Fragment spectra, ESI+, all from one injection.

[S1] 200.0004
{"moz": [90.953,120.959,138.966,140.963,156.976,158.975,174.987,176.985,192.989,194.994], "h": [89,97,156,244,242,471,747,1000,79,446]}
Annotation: Likely inorganic or metal-containing ion. Estimated probability 0.80. Retention time: 1.3 min.

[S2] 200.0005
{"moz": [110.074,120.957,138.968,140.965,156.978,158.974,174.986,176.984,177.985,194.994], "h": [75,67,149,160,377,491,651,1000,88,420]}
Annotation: Likely inorganic or metal-containing ion. Estimated probability 0.80. Retention time: 1.1 min.

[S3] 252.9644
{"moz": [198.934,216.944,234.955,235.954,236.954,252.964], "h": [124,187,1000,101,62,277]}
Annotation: Likely inorganic or metal-containing ion. Estimated probability 0.80. Retention time: 1.4 min.

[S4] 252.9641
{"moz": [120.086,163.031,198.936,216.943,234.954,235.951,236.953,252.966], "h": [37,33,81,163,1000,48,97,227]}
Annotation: Likely inorganic or metal-containing ion. Estimated probability 0.80. Retention time: 1.7 min.

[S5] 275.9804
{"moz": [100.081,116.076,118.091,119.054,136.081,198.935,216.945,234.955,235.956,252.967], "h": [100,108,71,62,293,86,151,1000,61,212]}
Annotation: Likely inorganic or metal-containing ion. Estimated probability 0.80. Retention time: 1.7 min.

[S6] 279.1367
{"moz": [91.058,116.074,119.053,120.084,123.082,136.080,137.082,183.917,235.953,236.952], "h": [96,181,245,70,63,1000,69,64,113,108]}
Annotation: Best ion formula, uncertain: C14H19N2O4+. A better scan would help confirm this. Much of the strong signal is not assigned to this ion. Retention time: 1.4 min.

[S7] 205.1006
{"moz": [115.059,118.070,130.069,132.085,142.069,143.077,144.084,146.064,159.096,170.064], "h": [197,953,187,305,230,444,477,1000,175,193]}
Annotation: Ion C11H13N2O2+, likely [M+H]+ of C11H12N2O2; structure open. Much of the strong signal is not assigned to this ion. Retention time: 1.5 min.

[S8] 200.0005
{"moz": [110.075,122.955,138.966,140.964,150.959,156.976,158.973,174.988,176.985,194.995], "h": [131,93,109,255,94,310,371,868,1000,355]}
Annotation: Likely inorganic or metal-containing ion. Estimated probability 0.80. Retention time: 0.9 min.

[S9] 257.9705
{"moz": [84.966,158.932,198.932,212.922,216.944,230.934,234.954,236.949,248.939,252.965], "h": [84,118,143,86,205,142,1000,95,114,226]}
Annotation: Likely inorganic or metal-containing ion. Estimated probability 0.80. Retention time: 1.3 min.

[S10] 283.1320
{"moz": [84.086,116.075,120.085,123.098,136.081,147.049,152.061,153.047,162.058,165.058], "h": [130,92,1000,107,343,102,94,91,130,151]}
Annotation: Best ion formula, uncertain: C13H19N2O5+. A better scan would help confirm this. Much of the strong signal is not assigned to this ion. Retention time: 0.7 min.

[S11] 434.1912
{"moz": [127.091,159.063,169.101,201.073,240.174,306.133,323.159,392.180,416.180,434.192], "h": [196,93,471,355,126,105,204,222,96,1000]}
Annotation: Ion C17H32N5O4S2+, likely [M+H]+ of C17H31N5O4S2; structure open. A better scan would help confirm this. Estimated probability 0.81. Retention time: 0.8 min.
Peaks:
- 434.192 C17H32N5O4S2+ precursor
- 416.180 C17H30N5O3S2+ loss of H2O
- 392.180 C15H30N5O3S2+ loss of C2H2O
- 323.159 C12H27N4O2S2+
- 306.133 C12H24N3O2S2+
- 201.073 C13H13S+
- 169.101 C13H13+

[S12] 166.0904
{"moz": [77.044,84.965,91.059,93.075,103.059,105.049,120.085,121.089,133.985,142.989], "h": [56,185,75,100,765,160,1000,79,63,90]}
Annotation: Ranked ion formulas (unconfirmed): C6H16NO2S+ 0.63. If right, neutral C6H15NO2S, [M+H]+. If C6H16NO2S+: fragments: 120.085 C5H14NS+, 103.059 C5H11S+, 91.059 C4H11S+, 77.044 C3H9S+. Neutral losses: CH2O2 to 120.085. Retention time: 1.2 min.

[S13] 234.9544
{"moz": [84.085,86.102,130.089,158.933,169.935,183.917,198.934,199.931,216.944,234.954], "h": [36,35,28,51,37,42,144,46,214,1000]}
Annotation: Likely inorganic or metal-containing ion. Estimated probability 0.80. Retention time: 1.9 min.

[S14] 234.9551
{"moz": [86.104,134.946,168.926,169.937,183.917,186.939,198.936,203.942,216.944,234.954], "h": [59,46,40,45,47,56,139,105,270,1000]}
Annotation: Likely inorganic or metal-containing ion. Estimated probability 0.80. Retention time: 1.2 min.

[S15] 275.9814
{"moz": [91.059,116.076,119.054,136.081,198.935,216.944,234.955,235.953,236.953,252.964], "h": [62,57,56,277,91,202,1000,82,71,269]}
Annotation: Likely inorganic or metal-containing ion. Estimated probability 0.80. Retention time: 1.8 min.

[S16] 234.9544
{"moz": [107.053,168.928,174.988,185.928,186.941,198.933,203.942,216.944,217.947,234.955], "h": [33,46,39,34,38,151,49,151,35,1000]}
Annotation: Likely inorganic or metal-containing ion. A better scan would help confirm this. Estimated probability 0.76. Retention time: 1.3 min.

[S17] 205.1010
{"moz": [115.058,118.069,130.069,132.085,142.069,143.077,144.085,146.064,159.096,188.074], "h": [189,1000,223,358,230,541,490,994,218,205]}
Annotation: Ion C11H13N2O2+, likely [M+H]+ of C11H12N2O2; structure open. Much of the strong signal is not assigned to this ion. Retention time: 1.5 min.

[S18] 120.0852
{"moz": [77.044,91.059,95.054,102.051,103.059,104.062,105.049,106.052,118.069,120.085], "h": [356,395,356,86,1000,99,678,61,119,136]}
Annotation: Best ion formula, uncertain: C5H14NS+. The call may need more than this one scan. Retention time: 0.7 min.

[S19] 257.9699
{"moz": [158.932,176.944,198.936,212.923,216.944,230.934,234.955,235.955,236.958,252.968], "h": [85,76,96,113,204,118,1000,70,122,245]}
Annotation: Likely inorganic or metal-containing ion. Estimated probability 0.80. Retention time: 1.7 min.

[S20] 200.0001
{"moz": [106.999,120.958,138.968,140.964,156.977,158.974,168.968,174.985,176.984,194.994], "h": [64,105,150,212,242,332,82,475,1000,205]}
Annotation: Likely inorganic or metal-containing ion. Estimated probability 0.80. Retention time: 1.5 min.

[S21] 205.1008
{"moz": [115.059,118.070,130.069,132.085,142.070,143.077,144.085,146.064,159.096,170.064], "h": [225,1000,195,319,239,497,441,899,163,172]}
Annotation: Ion C11H13N2O2+, likely [M+H]+ of C11H12N2O2; structure open. Much of the strong signal is not assigned to this ion. Retention time: 1.6 min.

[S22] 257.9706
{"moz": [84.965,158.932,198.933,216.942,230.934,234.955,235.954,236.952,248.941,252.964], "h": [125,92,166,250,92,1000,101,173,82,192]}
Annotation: Likely inorganic or metal-containing ion. Estimated probability 0.80. Retention time: 1.7 min.

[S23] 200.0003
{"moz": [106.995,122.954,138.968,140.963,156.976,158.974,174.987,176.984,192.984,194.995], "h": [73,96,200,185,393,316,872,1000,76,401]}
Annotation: Likely inorganic or metal-containing ion. Estimated probability 0.80. Retention time: 1.3 min.

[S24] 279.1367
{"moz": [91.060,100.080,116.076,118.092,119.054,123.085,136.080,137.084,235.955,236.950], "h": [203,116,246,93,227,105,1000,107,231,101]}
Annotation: Best ion formula, uncertain: C14H19N2O4+. A better scan would help confirm this. Much of the strong signal is not assigned to this ion. Retention time: 1.5 min.

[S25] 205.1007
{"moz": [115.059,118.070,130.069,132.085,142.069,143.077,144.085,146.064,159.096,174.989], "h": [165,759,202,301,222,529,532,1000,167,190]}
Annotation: Ion C11H13N2O2+, likely [M+H]+ of C11H12N2O2; structure open. Much of the strong signal is not assigned to this ion. Retention time: 1.5 min.

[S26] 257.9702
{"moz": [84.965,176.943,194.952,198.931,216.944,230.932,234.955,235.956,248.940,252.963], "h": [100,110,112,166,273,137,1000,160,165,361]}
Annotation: Likely inorganic or metal-containing ion. Estimated probability 0.80. Retention time: 1.6 min.

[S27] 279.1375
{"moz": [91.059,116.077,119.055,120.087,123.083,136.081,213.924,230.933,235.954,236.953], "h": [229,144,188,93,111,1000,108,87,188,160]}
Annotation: Best ion formula, uncertain: C14H19N2O4+. A better scan would help confirm this. Much of the strong signal is not assigned to this ion. Retention time: 1.4 min.

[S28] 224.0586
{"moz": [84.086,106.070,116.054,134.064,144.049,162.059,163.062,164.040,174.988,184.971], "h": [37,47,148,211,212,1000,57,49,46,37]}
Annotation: Ranked ion formulas (unconfirmed): C7H14NO5S+ 0.66. If right, neutral C7H13NO5S, [M+H]+. If C7H14NO5S+: peaks explained: 164.040 C5H10NO3S+, 162.059 C6H12NO2S+, 144.049 C6H10NOS+, 134.064 C5H12NOS+, 116.054 C5H10NS+, 106.070 C4H12NS+. Retention time: 0.8 min.

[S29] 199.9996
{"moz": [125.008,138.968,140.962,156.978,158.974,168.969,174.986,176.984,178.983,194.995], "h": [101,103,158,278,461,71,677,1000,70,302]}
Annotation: Likely inorganic or metal-containing ion. Estimated probability 0.80. Retention time: 1.0 min.

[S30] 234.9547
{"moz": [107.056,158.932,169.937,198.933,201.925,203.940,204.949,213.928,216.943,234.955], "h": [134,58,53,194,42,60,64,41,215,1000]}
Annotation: Likely inorganic or metal-containing ion. Estimated probability 0.80. Retention time: 1.3 min.

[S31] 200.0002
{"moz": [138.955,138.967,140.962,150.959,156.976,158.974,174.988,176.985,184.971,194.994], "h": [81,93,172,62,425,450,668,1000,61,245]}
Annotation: Likely inorganic or metal-containing ion. Estimated probability 0.80. Retention time: 1.1 min.

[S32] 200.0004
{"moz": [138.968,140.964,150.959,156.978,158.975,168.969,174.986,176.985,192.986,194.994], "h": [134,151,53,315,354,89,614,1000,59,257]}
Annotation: Likely inorganic or metal-containing ion. Estimated probability 0.80. Retention time: 1.4 min.

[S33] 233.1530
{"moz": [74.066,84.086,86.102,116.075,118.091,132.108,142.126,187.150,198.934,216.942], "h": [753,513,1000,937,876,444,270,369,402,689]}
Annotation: Best ion formula, uncertain: C10H21N2O4+. A better scan would help confirm this. Much of the strong signal is not assigned to this ion. Retention time: 1.0 min.

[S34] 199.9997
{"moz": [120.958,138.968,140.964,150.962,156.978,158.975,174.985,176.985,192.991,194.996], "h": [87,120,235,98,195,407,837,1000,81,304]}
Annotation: Likely inorganic or metal-containing ion. Estimated probability 0.80. Retention time: 1.4 min.

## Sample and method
Species: Mus musculus
Mass spectrometer: impact
Infection phase: post
Treatment: Trypanosoma cruzi infection (CL+Luc)
Latitude and longitude as deposited: 32.84 N, 117.26 W
Material: feces
Extract: 50% methanol
Time: day 24 post-infection
Method: LC-MS C18 positive ESI, maXis Impact
Health: Chagas disease (infected)
